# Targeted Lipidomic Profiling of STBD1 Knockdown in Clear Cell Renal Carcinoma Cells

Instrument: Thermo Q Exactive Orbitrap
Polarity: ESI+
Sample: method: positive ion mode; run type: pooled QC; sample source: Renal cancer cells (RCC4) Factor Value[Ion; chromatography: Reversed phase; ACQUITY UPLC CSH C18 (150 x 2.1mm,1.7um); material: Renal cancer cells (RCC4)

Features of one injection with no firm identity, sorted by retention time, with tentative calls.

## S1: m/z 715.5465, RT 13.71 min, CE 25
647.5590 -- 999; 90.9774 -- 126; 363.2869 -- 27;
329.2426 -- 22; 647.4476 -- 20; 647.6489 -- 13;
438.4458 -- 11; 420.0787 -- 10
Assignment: Tentative formulas, best first: C39H75N2O9+ 0.36.

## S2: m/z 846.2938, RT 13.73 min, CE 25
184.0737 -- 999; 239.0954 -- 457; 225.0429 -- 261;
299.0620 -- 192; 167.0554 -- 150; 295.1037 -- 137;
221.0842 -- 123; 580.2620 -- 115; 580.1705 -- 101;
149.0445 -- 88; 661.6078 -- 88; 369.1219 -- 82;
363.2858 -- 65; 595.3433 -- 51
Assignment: Reads as siloxane background ion. A better scan would help confirm this.

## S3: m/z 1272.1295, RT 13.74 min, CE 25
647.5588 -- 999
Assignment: Ion formula probably C78H152NaO10+. Another ion of the same compound would help confirm this. Much of the strong signal is not assigned to this ion.

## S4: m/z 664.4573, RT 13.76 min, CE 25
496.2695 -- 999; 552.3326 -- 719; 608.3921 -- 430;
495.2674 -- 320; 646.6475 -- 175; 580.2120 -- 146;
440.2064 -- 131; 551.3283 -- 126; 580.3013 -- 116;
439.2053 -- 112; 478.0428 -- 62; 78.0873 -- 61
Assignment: Ion formula C42H64O4P+; adduct and structure open. What was isolated is the M+1 isotope of that ion. The spectrum may be mixed.

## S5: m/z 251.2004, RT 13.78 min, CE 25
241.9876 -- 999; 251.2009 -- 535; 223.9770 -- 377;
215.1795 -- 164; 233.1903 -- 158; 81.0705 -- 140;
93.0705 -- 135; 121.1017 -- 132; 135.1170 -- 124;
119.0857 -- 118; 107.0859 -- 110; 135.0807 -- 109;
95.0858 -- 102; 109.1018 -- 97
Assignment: Ion formula C16H27O2+; adduct and structure open.

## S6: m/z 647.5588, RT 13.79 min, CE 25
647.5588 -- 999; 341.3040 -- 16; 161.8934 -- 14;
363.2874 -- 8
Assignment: Ion formula probably C39H76NaO5+.

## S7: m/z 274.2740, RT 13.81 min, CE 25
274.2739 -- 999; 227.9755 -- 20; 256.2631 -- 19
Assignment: Ion formula probably C16H36NO2+. A better scan would help confirm this.

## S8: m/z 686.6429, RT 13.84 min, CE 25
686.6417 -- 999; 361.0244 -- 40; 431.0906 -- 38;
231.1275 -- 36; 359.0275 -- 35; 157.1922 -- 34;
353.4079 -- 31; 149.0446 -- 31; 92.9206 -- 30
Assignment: Ion formula C43H85NNaO3+; adduct and structure open. Another ion of the same compound would help confirm this.
